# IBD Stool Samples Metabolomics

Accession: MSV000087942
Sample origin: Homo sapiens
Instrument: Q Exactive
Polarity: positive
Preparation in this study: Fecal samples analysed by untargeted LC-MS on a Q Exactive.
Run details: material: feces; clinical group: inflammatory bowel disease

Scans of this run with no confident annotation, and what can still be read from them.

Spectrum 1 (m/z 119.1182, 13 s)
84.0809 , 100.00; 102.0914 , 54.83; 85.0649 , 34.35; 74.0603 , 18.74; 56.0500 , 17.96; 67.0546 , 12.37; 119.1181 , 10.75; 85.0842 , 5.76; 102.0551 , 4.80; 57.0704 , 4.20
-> Ion C5H15N2O+, likely [M+H]+ of C5H14N2O; structure open. Estimated probability 0.82.
Assigned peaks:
56.0500 C3H6N+ (loss of C2H9NO)
57.0704 C4H9+ (loss of CH6N2O)
74.0603 C3H8NO+ (loss of C2H7N)
84.0809 C5H10N+ (loss of H2O + NH3)
102.0914 C5H12NO+ (loss of NH3)
119.1181 precursor

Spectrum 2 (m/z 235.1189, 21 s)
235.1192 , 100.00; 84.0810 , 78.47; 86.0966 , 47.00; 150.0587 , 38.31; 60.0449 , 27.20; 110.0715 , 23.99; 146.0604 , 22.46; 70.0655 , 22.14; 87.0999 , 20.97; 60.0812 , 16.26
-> Tentatively Cyclo(his-pro), O=C1C(Cc2cnc[nH]2)N=C(O)C2CCCN12 (C11H14N4O2, [M+H]+). Class: Carboxylic acids and derivatives. A better scan would help confirm this. Estimated probability 0.70.
Candidates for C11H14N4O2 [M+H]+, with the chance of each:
Cyclo(his-pro), O=C1C(Cc2cnc[nH]2)N=C(O)C2CCCN12 (0.70)
not listed (0.30)
Assigned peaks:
60.0449 C2H6NO+
60.0812 C3H10N+
70.0655 C4H8N+
84.0810 C5H10N+
86.0966 C5H12N+
110.0715 C5H8N3+
146.0604 C9H8NO+ (loss of C2H7N3O)
235.1192 precursor

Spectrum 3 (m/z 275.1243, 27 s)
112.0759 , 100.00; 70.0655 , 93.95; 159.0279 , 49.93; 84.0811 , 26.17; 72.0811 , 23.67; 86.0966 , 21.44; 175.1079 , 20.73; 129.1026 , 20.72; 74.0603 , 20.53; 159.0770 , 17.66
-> Ion C11H19N2O6+, likely [M+H]+ of C11H18N2O6; structure open. Class: Carboxylic acids and derivatives. A better scan would help confirm this. Estimated probability 0.85.
Candidates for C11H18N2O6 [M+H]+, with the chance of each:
CC(=O)NCCCC(NC(=O)CCC(=O)O)C(=O)O (in silico) (0.15)
CC(=O)NC(CCCNC(=O)CCC(=O)O)C(=O)O (in silico) (0.04)
not listed (0.81)
Assigned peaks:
70.0655 C4H8N+
72.0811 C4H10N+
74.0603 C3H8NO+
84.0811 C5H10N+
86.0966 C5H12N+
112.0759 C6H10NO+
129.1026 C6H13N2O+
159.0770 C6H11N2O3+
175.1079 C7H15N2O3+

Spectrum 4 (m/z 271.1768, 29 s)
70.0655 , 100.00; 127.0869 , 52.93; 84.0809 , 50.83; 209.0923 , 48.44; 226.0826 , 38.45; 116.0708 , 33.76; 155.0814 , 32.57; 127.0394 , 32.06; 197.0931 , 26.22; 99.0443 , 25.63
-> Candidate ion formulas, none certain: C12H23N4O3+ (76% of fragment height). Small ions: 155.0814 C7H11N2O2+, 127.0869 C6H11N2O+, 116.0708 C5H10NO2+, 84.0809 C5H10N+, 70.0655 C4H8N+. Often a marker: 84.0809 (lysine or pipecolate immonium), 70.0655 (proline immonium); isomers are possible.

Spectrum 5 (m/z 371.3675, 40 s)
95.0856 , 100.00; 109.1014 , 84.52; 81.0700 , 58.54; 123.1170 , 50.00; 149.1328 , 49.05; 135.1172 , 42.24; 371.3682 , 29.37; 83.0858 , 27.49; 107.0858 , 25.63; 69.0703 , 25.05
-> Small ions: 149.1328 C11H17+, 135.1172 C10H15+, 123.1170 C9H15+, 109.1014 C8H13+, 107.0858 C8H11+, 95.0856 C7H11+, 83.0858 C6H11+, 81.0700 C6H9+, 69.0703 C5H9+.

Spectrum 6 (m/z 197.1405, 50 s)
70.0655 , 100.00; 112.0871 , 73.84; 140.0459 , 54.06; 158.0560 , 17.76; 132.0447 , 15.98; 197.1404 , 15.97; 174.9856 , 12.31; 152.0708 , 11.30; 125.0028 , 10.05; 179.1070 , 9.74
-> Small ions: 112.0871 C5H10N3+, 70.0655 C4H8N+. Often a marker: 70.0655 (proline immonium); isomers are possible.

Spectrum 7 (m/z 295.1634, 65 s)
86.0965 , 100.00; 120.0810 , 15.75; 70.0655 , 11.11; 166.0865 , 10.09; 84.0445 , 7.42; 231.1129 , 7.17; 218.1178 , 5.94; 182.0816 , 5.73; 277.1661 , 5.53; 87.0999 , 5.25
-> Best ion formula, uncertain: C13H24N2NaO4+. Another ion of the same compound would help confirm this. Estimated probability 0.72.
Assigned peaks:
70.0655 C4H8N+
84.0445 C4H6NO+
86.0965 C5H12N+
120.0810 C8H10N+
166.0865 C9H12NO2+
182.0816 C9H12NO3+
218.1178 C13H16NO2+ (loss of H8NNaO2)

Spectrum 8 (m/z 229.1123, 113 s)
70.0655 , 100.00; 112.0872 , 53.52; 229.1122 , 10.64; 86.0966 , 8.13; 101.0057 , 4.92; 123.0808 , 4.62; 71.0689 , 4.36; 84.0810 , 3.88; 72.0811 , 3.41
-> Candidate ion formulas, none certain: C9H17N4OS+ (79% of fragment height). Small ions: 112.0872 C5H10N3+, 86.0966 C5H12N+, 70.0655 C4H8N+. Often a marker: 70.0655 (proline immonium); isomers are possible.

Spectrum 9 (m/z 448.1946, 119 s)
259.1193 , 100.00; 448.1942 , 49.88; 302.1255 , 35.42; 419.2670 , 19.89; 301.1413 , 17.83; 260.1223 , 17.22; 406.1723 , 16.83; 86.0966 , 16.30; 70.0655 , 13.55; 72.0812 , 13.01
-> Best ion formula, uncertain: C19H26N7O6+. Class: Carboxylic acids and derivatives. Estimated probability 0.60.
Candidates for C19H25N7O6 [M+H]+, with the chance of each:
NC1=NC2NCC(CNc3ccc(C(=O)NC(CCC(=O)O)C(=O)O)cc3)NC2C(=O)N1 (0.33)
not listed (0.67)
Assigned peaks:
70.0655 C4H8N+
72.0812 C4H10N+
86.0966 C5H12N+
259.1193 C13H15N4O2+
301.1413 C14H17N6O2+
302.1255 C14H16N5O3+
406.1723 C18H24N5O6+ (loss of CH2N2)
448.1942 precursor

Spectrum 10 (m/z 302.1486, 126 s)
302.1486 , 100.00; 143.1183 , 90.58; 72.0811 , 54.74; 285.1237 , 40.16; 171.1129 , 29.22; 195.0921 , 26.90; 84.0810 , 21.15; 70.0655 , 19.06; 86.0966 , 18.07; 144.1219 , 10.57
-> Small ions: 171.1129 C8H15N2O2+, 143.1183 C7H15N2O+, 86.0966 C5H12N+, 84.0810 C5H10N+, 72.0811 C4H10N+, 70.0655 C4H8N+. Often a marker: 86.0966 (leucine or isoleucine immonium), 84.0810 (lysine or pipecolate immonium), 70.0655 (proline immonium); isomers are possible.

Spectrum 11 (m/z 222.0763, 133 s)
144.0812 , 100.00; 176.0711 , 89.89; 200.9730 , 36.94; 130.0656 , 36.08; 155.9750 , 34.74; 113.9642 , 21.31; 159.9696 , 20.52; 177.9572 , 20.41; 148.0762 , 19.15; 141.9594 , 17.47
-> Ion C11H12NO4+, likely [M+H]+ of C11H11NO4; structure open. Estimated probability 0.89.
Assigned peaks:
130.0656 C9H8N+ (loss of C2H4O4)
144.0812 C10H10N+ (loss of CH2O4)
148.0762 C9H10NO+ (loss of C2H2O3)
176.0711 C10H10NO2+ (loss of CH2O2)

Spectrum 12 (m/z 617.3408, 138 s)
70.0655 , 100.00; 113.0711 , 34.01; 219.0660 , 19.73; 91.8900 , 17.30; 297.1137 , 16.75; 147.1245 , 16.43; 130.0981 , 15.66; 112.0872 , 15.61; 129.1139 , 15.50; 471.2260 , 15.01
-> Small ions: 147.1245 C5H15N4O+, 130.0981 C5H12N3O+, 129.1139 C5H13N4+, 113.0711 C5H9N2O+, 112.0872 C5H10N3+, 70.0655 C4H8N+. Often a marker: 70.0655 (proline immonium); isomers are possible.

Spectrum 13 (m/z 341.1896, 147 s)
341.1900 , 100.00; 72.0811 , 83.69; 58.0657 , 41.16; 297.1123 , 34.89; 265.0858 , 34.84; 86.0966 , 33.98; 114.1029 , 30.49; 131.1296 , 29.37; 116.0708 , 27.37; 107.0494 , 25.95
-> Best ion formula, uncertain: C17H29N2O3S+. Estimated probability 0.53.
Assigned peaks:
58.0657 C3H8N+
72.0811 C4H10N+
86.0966 C5H12N+
107.0494 C7H7O+
116.0708 C5H10NO2+
341.1900 precursor

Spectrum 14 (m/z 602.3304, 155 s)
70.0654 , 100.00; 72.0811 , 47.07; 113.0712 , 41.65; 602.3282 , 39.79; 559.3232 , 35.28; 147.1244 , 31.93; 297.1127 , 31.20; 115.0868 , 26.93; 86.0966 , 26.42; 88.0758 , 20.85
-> Candidate ion formulas, none certain: C29H44N7O7+ (93% of fragment height). Small ions: 147.1244 C5H15N4O+, 115.0868 C5H11N2O+, 113.0712 C5H9N2O+, 88.0758 C4H10NO+, 86.0966 C5H12N+, 72.0811 C4H10N+, 70.0654 C4H8N+. Often a marker: 86.0966 (leucine or isoleucine immonium), 70.0654 (proline immonium); isomers are possible.

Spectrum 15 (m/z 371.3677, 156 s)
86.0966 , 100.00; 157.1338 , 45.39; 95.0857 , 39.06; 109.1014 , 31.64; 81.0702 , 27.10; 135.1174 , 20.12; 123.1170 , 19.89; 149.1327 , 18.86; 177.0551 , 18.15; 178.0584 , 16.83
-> Small ions: 157.1338 C8H17N2O+, 149.1327 C11H17+, 135.1174 C10H15+, 123.1170 C9H15+, 109.1014 C8H13+, 95.0857 C7H11+, 86.0966 C5H12N+, 81.0702 C6H9+. Often a marker: 86.0966 (leucine or isoleucine immonium); isomers are possible.

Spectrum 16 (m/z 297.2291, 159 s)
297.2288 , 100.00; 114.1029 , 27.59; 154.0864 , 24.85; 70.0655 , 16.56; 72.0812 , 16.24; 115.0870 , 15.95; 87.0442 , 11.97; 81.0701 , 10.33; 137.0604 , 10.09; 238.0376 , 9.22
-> Candidate ion formulas, none certain: C15H29N4O2+ (83% of fragment height). Small ions: 154.0864 C8H12NO2+, 115.0870 C5H11N2O+, 114.1029 C5H12N3+, 87.0442 C4H7O2+, 81.0701 C6H9+, 72.0812 C4H10N+, 70.0655 C4H8N+. Often a marker: 70.0655 (proline immonium); isomers are possible.

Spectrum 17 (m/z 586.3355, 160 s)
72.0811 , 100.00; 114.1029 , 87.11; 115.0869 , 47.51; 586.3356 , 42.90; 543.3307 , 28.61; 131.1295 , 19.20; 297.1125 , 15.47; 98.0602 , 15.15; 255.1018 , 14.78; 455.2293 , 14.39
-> Candidate ion formulas, none certain: C29H44N7O6+ (96% of fragment height). Neutral losses: HNCO to 543.3307. Small ions: 131.1295 C5H15N4+, 115.0869 C5H11N2O+, 114.1029 C5H12N3+, 98.0602 C5H8NO+, 72.0811 C4H10N+.

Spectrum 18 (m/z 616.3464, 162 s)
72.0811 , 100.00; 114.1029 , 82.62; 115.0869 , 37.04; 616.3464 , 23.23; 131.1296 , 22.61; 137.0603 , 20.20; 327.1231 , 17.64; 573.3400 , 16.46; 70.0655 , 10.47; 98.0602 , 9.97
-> Neutral losses: HNCO to 573.3400. Small ions: 137.0603 C8H9O2+, 131.1296 C5H15N4+, 115.0869 C5H11N2O+, 114.1029 C5H12N3+, 98.0602 C5H8NO+, 72.0811 C4H10N+, 70.0655 C4H8N+.

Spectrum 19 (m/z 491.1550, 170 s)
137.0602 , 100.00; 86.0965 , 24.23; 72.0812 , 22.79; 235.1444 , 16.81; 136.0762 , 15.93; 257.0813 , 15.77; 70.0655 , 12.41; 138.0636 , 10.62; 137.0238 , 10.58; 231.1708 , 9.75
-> Small ions: 137.0602 C8H9O2+, 136.0762 C8H10NO+, 86.0965 C5H12N+, 72.0812 C4H10N+, 70.0655 C4H8N+. Often a marker: 136.0762 (tyrosine immonium), 86.0965 (leucine or isoleucine immonium); isomers are possible.

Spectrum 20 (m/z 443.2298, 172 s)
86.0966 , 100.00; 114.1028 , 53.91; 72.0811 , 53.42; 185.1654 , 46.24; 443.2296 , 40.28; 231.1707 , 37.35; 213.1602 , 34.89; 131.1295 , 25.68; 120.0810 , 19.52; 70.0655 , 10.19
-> Ion C23H31N4O5+, likely [M+H]+ of C23H30N4O5; structure open. A better scan would help confirm this. Estimated probability 0.92.
Assigned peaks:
70.0655 C4H8N+
72.0811 C4H10N+
86.0966 C5H12N+
114.1028 C5H12N3+
120.0810 C8H10N+
131.1295 C5H15N4+
185.1654 C10H21N2O+
213.1602 C11H21N2O2+
231.1707 C11H23N2O3+
443.2296 precursor

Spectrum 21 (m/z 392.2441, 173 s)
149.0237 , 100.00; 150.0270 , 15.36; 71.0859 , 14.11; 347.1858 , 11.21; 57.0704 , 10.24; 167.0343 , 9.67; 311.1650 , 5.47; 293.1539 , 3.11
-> Candidate ion formulas, none certain: C22H34NO5+ (75% of fragment height). Under C22H34NO5+: main product ions: 347.1858 C20H27O5+, 311.1650 C20H23O3+, 167.0343 C8H7O4+, 149.0237 C8H5O3+, 71.0859 C5H11+, 57.0704 C4H9+. Neutral losses: C2H7N to 347.1858.

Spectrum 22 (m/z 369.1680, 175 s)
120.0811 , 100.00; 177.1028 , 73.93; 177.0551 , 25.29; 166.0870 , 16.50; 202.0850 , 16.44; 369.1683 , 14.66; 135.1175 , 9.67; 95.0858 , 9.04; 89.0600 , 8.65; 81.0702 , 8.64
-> Small ions: 166.0870 C9H12NO2+, 135.1175 C10H15+, 120.0811 C8H10N+, 95.0858 C7H11+, 89.0600 C4H9O2+, 81.0702 C6H9+. Often a marker: 120.0811 (phenylalanine immonium); isomers are possible.

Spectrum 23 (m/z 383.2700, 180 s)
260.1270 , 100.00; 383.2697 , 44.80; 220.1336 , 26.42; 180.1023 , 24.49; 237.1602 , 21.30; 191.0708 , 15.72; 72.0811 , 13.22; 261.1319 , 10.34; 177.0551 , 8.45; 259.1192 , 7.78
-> Small ions: 72.0811 C4H10N+.

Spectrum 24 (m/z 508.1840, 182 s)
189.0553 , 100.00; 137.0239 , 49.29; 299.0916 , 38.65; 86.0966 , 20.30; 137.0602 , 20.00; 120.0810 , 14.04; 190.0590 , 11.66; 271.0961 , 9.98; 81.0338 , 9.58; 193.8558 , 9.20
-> Small ions: 137.0602 C8H9O2+, 120.0810 C8H10N+, 86.0966 C5H12N+, 81.0338 C5H5O+. Often a marker: 86.0966 (leucine or isoleucine immonium); isomers are possible.

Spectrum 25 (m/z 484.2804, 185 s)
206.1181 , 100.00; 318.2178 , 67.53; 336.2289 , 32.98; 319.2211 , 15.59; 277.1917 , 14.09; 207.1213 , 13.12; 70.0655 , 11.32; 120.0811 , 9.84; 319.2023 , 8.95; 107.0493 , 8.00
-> Tentatively CC(=O)NCCCCN(CCCNC(=O)CCc1ccc(O)cc1)C(=O)CCc1ccc(O)cc1 (C27H37N3O5, [M+H]+). Estimated probability 0.63.
Candidates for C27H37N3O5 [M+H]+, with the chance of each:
CC(=O)NCCCCN(CCCNC(=O)CCc1ccc(O)cc1)C(=O)CCc1ccc(O)cc1 (0.63)
not listed (0.37)
Assigned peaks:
70.0655 C4H8N+
107.0493 C7H7O+
120.0811 C8H10N+
206.1181 C12H16NO2+
277.1917 C16H25N2O2+
318.2178 C18H28N3O2+
319.2023 C18H27N2O3+
336.2289 C18H30N3O3+

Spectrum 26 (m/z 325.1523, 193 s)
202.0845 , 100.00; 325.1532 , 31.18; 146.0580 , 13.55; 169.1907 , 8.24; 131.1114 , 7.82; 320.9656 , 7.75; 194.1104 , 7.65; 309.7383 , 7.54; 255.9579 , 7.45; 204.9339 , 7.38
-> Best ion formula, uncertain: C17H22N2NaO3+. Estimated probability 0.54.
Assigned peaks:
146.0580 C7H9NNaO+
202.0845 C10H13NNaO2+
325.1532 precursor

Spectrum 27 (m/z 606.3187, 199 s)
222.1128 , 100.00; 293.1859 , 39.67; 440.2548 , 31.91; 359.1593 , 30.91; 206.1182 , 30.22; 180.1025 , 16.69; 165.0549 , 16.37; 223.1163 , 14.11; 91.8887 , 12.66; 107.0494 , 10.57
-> Small ions: 107.0494 C7H7O+.

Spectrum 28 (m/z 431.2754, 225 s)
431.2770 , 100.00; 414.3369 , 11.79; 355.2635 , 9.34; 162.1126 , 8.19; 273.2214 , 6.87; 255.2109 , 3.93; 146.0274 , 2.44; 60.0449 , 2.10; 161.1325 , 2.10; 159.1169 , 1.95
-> Small ions: 162.1126 C7H16NO3+, 161.1325 C12H17+, 159.1169 C12H15+, 60.0449 C2H6NO+.

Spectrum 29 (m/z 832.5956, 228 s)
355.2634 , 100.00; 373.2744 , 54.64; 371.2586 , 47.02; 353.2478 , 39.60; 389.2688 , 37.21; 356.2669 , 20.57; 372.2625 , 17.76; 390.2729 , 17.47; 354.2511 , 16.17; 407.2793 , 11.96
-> No confident match or formula.

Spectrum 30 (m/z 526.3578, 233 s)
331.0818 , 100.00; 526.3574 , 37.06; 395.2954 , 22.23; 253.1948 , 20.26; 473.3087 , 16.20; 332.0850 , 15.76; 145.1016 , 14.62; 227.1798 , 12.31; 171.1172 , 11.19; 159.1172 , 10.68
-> Small ions: 171.1172 C13H15+, 159.1172 C12H15+, 145.1016 C11H13+.

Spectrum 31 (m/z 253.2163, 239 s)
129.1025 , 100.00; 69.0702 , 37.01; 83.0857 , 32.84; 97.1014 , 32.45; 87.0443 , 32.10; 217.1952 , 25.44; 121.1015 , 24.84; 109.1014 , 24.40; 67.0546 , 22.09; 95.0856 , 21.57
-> Neutral losses: 2 H2O to 217.1952. Small ions: 121.1015 C9H13+, 109.1014 C8H13+, 97.1014 C7H13+, 95.0856 C7H11+, 87.0443 C4H7O2+, 83.0857 C6H11+, 69.0702 C5H9+, 67.0546 C5H7+.

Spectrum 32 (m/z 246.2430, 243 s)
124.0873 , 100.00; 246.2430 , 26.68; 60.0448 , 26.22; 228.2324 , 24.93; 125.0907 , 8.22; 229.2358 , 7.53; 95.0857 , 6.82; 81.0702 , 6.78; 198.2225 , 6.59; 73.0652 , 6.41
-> Best ion formula, uncertain: C14H32NO2+.

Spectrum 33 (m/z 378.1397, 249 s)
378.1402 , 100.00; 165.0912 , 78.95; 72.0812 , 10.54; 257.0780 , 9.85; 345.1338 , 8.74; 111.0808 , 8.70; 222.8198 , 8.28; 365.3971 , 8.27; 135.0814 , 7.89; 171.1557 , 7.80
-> Best ion formula, uncertain: C21H22NaO5+. The selected precursor is its M+1 isotope peak. Estimated probability 0.65.

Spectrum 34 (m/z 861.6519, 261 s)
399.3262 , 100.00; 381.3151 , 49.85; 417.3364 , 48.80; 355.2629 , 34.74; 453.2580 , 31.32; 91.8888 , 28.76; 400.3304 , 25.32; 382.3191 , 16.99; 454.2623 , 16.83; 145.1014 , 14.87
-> Small ions: 145.1014 C11H13+.
